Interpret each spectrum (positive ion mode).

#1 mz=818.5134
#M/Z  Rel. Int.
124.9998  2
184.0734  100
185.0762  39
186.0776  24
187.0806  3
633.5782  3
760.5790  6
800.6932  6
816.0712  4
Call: Best ion formula, uncertain: C42H77NO12P+. Estimated probability 0.81. tR 508 s.
Fragment ions: 184.0734 C5H15NO4P+
Candidates for C42H76NO12P [M+H]+, with the chance of each: CCCCC=CCCCCCCCC(=O)OC(COC(=O)CCCCC(=O)CC1C(O)CC(O)C1C=CC(O)CCCCC)COP(=O)([O-])OCC[N+](C)(C)C: 7%; CCCCC=CCCCCCCCC(=O)OCC(COP(=O)([O-])OCC[N+](C)(C)C)OC(=O)CCCC=CCC1C(O)CC(O)OC1C=CC(O)CCCCC: 4%; CCCCC=CCCCCCCCC(=O)OC(COC(=O)CCCC=CCC1C(O)CC(O)OC1C=CC(O)CCCCC)COP(=O)([O-])OCC[N+](C)(C)C: 4%; none of these: 85%

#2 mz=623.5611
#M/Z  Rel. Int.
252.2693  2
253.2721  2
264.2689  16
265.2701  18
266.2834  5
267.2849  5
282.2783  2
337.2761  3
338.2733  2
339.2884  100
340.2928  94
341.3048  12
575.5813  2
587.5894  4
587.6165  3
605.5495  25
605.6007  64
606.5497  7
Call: Best ion formula, uncertain: C39H75O5+. tR 514 s.

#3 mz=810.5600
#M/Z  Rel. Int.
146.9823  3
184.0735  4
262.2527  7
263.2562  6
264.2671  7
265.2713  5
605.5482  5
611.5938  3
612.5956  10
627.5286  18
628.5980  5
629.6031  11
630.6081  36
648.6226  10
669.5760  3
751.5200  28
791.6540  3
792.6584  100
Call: Best ion formula, uncertain: C43H82NNaO9P+. This ion alone may not settle the call. tR 459 s.

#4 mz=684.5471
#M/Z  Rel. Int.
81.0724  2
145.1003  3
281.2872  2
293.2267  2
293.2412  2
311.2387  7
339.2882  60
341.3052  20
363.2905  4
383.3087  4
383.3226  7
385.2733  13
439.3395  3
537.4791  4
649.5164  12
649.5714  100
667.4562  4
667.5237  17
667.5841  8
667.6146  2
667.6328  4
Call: Best ion formula, uncertain: C43H74NO5+. A better scan would help confirm this. tR 458 s.

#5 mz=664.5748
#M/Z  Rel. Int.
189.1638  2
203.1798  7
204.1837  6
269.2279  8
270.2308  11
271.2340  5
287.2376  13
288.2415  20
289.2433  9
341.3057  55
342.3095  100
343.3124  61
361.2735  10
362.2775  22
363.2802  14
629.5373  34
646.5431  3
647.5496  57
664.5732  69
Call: Best ion formula, uncertain: C41H76NO5+. What was isolated is the M+2 isotope of that ion. tR 486 s.

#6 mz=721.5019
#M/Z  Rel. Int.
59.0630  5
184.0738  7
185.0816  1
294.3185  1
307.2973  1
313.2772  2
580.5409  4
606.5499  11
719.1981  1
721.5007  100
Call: Best ion formula, uncertain: C44H70N2O4P+. This ion alone may not settle the call. Estimated probability 0.84. tR 464 s.
Fragment ions: 721.5007 C44H70N2O4P+ precursor; 307.2973 C21H39O+; 184.0738 C5H15NO4P+

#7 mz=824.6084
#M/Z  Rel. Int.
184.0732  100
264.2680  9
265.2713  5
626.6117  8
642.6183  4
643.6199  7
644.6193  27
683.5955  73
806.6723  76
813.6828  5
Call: Best ion formula, uncertain: C47H87NO8P+. Estimated probability 0.62. tR 468 s.
Fragment ions: 683.5955 C45H79O4+; 644.6193 C39H82NO5+; 642.6183 C43H80NO2+; 626.6117 C39H80NO4+; 264.2680 C18H34N+; 184.0732 C5H15NO4P+

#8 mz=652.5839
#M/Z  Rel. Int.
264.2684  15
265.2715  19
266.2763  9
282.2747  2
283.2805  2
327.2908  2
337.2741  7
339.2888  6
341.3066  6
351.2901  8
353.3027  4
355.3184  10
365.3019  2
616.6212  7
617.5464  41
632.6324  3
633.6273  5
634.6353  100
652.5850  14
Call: Composition C40H78NO5+; not identified further. A better scan would help confirm this. Much of the strong signal is not assigned to this ion. tR 503 s.

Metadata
Organism or sample type: Mus musculus
Method: QTOF positive mode
Time: 36 weeks of age
Material: sciatic nerve
Treatment: control diet
Genotype: wild type
Strain: BKS (C57BLKS/J)
Dataset: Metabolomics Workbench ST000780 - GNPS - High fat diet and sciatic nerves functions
Tags: Metabolomics Workbench, ST000780, MS analysis
